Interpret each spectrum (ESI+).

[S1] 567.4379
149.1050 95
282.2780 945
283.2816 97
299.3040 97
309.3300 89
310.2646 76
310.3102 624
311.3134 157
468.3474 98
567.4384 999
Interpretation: Not annotated. Retention time: 9.9 min.

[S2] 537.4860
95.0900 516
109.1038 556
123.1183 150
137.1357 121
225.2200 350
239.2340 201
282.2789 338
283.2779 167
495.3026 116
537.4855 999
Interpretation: Low-mass fragments fit 123.1183 C9H15+. Retention time: 8.4 min.

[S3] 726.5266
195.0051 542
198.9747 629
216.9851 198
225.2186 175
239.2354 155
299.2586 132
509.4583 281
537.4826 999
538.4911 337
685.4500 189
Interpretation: Likely formula C37H73O10P ([M+NH4]+, ion C37H77NO10P+). Retention time: 9.9 min.
Fragment ions: m/z 195.0051 C5H8O6P+; m/z 299.2586 C18H35O3+; m/z 509.4583 C32H61O4+

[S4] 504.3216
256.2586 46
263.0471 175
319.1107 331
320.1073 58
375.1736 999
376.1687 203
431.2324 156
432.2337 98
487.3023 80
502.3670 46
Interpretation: Ion formula probably C31H42N3O3+. Retention time: 6.8 min.
Fragment ions: m/z 319.1107 C19H15N2O3+; m/z 375.1736 C23H23N2O3+; m/z 376.1687 C22H22N3O3+; m/z 431.2324 C27H31N2O3+ (C4H11N lost)

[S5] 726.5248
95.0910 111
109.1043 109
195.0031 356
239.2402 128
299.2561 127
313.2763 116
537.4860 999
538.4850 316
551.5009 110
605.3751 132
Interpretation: Ion formula probably C37H77NO10P+. Likely class: Glycerophospholipids. Retention time: 9.2 min.
Fragment ions: m/z 313.2763 C19H37O3+; m/z 537.4860 C34H65O4+; m/z 538.4850 C33H64NO4+

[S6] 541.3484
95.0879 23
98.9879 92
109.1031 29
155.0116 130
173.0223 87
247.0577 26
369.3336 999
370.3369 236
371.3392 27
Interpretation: Ion formula C26H54O9P+; adduct and structure open. This scan alone may not settle the call. Retention time: 7.4 min.

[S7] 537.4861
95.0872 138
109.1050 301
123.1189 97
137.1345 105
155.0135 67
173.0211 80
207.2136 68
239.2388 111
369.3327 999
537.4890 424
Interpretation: Ion formula probably C34H65O4+. Retention time: 7.4 min.

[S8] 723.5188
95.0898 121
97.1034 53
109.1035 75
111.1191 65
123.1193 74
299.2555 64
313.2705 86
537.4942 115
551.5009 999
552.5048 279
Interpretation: Ion formula probably C38H76O10P+. Retention time: 12.3 min.
Fragment ions: m/z 537.4942 C34H65O4+

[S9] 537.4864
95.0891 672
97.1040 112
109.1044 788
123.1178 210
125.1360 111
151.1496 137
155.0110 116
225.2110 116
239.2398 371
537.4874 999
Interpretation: Ion formula probably C34H65O4+. Much of the strong signal is not assigned to this ion. Retention time: 7.9 min.

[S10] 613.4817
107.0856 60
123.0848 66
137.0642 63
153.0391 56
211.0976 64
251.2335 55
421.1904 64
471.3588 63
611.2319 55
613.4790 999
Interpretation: Ion formula probably C37H66NaO5+. Another ion of the same compound would help confirm this. Retention time: 9.6 min.

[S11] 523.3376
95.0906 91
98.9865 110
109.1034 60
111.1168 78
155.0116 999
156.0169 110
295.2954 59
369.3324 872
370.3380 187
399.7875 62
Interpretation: Probably LPG 20:0, C26H53O9P, as [M+H-H2O]+. Retention time: 7.4 min.
Fragment ions: m/z 111.1168 C8H15+; m/z 155.0116 C3H8O5P+

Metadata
Species: Bacillus subtilis
MS platform: maXis
Study design: Bacillus subtilis EA-CB0015 morphotype strains (ML, S, T, and the combined MLDT) were compared with the wild type. Intracellular and extracellular methanol-water extracts were profiled by LC-MS/MS to see how metabolite profiles differ between morphotypes.
Sample: genotype: morphotype S; strain: EA-CB0015
Study: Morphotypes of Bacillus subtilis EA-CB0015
Keywords: Bacillus subtilis, Morphotype B. subtilis
